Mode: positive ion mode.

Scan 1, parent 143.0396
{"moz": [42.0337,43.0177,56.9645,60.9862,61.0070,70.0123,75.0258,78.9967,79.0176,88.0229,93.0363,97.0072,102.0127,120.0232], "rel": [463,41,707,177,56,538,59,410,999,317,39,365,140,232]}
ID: No confident formula. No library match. Elutes at 410 s. Collision energy 35.

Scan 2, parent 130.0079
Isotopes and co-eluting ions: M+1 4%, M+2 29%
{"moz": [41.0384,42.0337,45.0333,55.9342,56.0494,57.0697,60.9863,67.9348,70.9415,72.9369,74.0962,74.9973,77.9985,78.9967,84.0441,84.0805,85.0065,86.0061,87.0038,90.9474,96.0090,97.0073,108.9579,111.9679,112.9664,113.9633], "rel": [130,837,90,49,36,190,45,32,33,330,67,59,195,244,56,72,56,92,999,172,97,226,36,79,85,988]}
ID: No confident formula. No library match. Elutes at 411 s. Collision energy 35.

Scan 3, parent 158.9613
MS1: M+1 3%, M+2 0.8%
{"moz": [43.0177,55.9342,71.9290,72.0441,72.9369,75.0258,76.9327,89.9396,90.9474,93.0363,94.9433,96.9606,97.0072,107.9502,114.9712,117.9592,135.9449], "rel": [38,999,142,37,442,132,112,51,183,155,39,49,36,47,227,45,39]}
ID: Reads as inorganic or metal-containing ion. Estimated probability 0.80. Elutes at 411 s. Collision energy 35.

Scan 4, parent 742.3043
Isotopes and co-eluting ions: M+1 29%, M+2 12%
{"moz": [70.0648,84.0441,84.0805,86.0962,87.0549,102.0546,104.1290,120.0803,121.0837,129.1019,181.0610,183.9519,187.0708,192.2436,216.0977,222.2063,244.0924,283.3420,298.1025,326.9724,343.2737,373.1354,374.1378,375.1674,376.1545,550.2345,578.2247], "rel": [816,322,330,263,190,598,112,999,384,288,152,119,151,141,646,130,464,118,120,137,141,205,236,183,198,150,172], "assignment": ["C4H8N+","C4H6NO+","C5H10N+","C5H12N+","C3H7N2O+","C4H8NO2+","","C8H10N+","","C6H13N2O+","C8H9N2O3+","","C7H11N2O4+","","","","C9H14N3O5+","","C12H16N3O6+","","C22H35N2O+","","C23H20NO4+","","","C21H36N5O12+",""]}
ID: Tentatively NC(=O)CC(N)C(=O)NC(CCC(=O)O)C(=O)NC(CCC(=O)O)C(=O)NCC(=O)NC(Cc1ccccc1)C(=O)NC(Cc1ccccc1)C(=O)O or a related isomer (C34H43N7O12, [M+H]+). Likely class: Polypeptides. A better scan would help confirm this. Estimated probability 0.69. Elutes at 411 s. Collision energy 35.
Candidates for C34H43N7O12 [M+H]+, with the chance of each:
NC(=O)CC(N)C(=O)NC(CCC(=O)O)C(=O)NC(CCC(=O)O)C(=O)NCC(=O)NC(Cc1ccccc1)C(=O)NC(Cc1ccccc1)C(=O)O 0.69
none of these 0.31

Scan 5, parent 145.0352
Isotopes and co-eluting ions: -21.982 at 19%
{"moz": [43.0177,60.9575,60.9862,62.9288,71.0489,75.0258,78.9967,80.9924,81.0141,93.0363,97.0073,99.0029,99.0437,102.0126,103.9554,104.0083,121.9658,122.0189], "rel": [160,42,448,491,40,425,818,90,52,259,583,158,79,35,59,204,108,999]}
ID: No confident formula. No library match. Elutes at 411 s. Collision energy 35.

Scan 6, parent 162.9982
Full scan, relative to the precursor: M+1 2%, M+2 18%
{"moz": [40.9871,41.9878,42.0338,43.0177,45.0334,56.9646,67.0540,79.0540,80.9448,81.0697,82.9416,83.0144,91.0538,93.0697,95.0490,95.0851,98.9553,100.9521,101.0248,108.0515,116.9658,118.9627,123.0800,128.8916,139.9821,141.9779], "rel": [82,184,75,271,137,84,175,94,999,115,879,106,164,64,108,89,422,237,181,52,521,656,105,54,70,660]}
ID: Reads as inorganic or metal-containing ion. Estimated probability 0.80. Elutes at 412 s. Collision energy 35.

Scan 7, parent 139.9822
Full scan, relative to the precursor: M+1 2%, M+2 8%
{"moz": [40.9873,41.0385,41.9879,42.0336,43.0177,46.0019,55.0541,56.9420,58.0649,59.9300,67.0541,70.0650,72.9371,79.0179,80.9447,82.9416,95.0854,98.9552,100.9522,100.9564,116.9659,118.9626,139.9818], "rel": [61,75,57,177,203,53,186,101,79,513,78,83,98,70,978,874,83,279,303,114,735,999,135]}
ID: Reads as inorganic or metal-containing ion. Estimated probability 0.80. Elutes at 412 s. Collision energy 35.

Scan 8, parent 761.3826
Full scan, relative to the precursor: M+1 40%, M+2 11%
{"moz": [70.0651,72.0807,127.0865,155.0815,166.0862,172.0717,201.1233,229.1183,246.0761,263.1026,269.1244,270.1084,274.1185,280.1291,287.1350,389.1818,417.1769,434.2031], "rel": [321,66,46,168,34,40,177,67,39,54,177,162,31,68,34,67,42,999], "assignment": ["C4H8N+","C4H10N+","C6H11N2O+","C7H11N2O2+","","","C9H17N2O3+","","","","","","","","","","C21H21N8O2+","C20H28N5O6+"]}
ID: Likely formula C35H52N8O11 ([M+H]+, ion C35H53N8O11+). Likely class: Carboxylic acids and derivatives. Estimated probability 0.75. Elutes at 412 s. Collision energy 35.

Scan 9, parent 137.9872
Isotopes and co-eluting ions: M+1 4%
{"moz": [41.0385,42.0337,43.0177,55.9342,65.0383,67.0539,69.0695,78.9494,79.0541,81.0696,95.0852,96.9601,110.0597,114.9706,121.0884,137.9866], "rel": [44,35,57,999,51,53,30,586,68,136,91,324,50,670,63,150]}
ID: No confident formula. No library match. Elutes at 412 s. Collision energy 35.

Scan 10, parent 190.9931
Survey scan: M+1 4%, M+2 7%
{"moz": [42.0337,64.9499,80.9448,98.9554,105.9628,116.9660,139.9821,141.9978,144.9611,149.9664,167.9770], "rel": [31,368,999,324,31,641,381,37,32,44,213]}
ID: Reads as inorganic or metal-containing ion. Estimated probability 0.80. Elutes at 413 s. Collision energy 35.

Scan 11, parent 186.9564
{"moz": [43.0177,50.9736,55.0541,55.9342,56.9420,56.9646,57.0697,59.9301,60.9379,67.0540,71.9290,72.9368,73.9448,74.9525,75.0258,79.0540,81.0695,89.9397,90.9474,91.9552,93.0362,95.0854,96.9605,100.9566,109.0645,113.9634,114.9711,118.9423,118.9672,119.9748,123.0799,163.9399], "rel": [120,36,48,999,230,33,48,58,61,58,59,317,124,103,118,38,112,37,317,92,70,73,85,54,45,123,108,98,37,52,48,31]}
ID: Reads as inorganic or metal-containing ion. Estimated probability 0.80. Elutes at 413 s. Collision energy 35.

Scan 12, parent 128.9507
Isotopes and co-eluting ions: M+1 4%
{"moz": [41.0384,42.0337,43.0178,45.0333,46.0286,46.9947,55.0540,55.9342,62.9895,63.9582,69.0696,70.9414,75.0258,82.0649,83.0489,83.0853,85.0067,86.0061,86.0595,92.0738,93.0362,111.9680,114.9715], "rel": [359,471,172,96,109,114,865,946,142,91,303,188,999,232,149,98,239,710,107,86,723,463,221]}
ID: No confident formula. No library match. Elutes at 413 s. Collision energy 35.

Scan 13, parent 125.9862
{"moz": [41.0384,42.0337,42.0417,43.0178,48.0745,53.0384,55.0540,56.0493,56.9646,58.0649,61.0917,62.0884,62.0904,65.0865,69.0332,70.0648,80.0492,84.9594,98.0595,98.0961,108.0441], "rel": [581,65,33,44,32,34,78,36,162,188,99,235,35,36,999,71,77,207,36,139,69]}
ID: No confident formula. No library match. The spectrum may be mixed. Elutes at 413 s. Collision energy 35.

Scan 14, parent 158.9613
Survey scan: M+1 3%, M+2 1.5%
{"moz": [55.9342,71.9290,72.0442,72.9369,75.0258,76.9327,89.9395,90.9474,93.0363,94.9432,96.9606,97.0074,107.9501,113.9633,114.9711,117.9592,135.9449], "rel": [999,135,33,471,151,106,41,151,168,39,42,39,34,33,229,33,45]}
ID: Reads as inorganic or metal-containing ion. Estimated probability 0.80. Elutes at 414 s. Collision energy 35.

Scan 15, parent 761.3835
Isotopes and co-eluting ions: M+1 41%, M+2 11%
{"moz": [70.0649,71.0682,72.0805,120.0805,127.0495,127.0863,155.0445,155.0809,156.0846,166.0862,172.0711,201.1230,202.1259,216.9479,229.1182,230.1221,254.9137,264.1051,269.1241,270.1081,270.1269,271.1112,281.1327,339.1534,404.1867,434.2029,435.2056,436.2082], "rel": [673,146,82,106,53,89,62,227,92,73,71,264,134,53,101,53,51,73,179,161,115,88,75,52,59,601,999,757], "assignment": ["C4H8N+","","C4H10N+","C8H10N+","C5H7N2O2+","C6H11N2O+","C6H7N2O3+","C7H11N2O2+","","C9H12NO2+","C6H10N3O3+","C9H17N2O3+","","","","","","","","","C20H16N+","C20H15O+","","C16H23N2O6+","","C20H28N5O6+","C15H29N7O8+•","C22H26N7O3+"]}
ID: Ion formula probably C35H53N8O11+. A better scan would help confirm this. Estimated probability 0.73. Elutes at 414 s. Collision energy 35.

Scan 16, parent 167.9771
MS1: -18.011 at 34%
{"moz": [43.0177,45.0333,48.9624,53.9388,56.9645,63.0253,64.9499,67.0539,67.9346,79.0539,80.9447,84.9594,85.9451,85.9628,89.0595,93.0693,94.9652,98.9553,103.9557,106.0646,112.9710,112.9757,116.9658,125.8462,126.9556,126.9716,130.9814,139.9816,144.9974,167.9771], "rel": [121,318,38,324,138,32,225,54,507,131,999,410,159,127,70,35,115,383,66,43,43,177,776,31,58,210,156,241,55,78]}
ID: Reads as inorganic or metal-containing ion. Estimated probability 0.80. Elutes at 414 s. Collision energy 35.

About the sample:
Source: Homo sapiens
Acquired on: Thermo Orbitrap Fusion Lumos Tribrid
Treatment: CD19 CAR T cell therapy
Method: reversed-phase positive
Time: day 28 after CAR T infusion
Material: bone marrow serum
Clinical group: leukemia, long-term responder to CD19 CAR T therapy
Sample metadata: sample source: Bone marrow serum
Project: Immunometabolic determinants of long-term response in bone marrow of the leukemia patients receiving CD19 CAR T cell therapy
